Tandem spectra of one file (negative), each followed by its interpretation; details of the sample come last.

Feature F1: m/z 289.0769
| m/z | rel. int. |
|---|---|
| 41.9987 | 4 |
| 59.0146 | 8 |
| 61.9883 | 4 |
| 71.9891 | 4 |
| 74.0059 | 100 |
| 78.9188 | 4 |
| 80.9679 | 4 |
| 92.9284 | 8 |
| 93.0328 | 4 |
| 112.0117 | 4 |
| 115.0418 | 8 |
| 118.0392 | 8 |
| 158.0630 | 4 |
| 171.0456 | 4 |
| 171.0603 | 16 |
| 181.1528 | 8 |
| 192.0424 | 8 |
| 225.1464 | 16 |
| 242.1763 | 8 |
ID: Small ions: 59.0146 C2H3O2-. Candidate ion formulas, none certain: C13H13N4O2S- (score 0.13, explains 55%). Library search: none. RT = 97 s

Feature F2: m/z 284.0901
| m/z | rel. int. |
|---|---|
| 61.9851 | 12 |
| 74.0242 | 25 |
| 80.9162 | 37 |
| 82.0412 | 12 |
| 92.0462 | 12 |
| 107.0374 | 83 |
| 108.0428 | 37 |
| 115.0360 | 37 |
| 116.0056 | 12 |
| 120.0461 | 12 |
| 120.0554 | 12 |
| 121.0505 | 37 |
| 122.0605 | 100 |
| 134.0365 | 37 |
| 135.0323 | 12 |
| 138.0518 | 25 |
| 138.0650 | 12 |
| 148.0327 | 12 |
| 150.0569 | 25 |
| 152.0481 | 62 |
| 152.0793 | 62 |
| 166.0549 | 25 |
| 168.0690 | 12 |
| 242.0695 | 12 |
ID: Losses from the precursor: C5H8O4 to 152.0481. Small ions: 74.0242 C2H4NO2-. Commonly read as 74.0242 (glycinate), though other structures fit. No formula scored well. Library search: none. The spectrum may be mixed. RT = 98 s

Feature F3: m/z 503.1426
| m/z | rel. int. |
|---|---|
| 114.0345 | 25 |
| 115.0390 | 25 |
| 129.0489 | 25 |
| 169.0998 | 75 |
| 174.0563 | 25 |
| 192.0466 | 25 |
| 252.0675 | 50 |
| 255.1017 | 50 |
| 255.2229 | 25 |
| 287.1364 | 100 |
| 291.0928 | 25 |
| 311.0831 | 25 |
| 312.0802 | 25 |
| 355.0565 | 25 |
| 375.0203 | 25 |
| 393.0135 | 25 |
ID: Candidate ion formulas, none certain: C20H28N2O11P- (score 0.26, explains 84%). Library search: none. The spectrum may be mixed. RT = 98 s

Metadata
Source: Homo sapiens
Acquired on: ABI Sciex 6600 TripleTOF
Sample: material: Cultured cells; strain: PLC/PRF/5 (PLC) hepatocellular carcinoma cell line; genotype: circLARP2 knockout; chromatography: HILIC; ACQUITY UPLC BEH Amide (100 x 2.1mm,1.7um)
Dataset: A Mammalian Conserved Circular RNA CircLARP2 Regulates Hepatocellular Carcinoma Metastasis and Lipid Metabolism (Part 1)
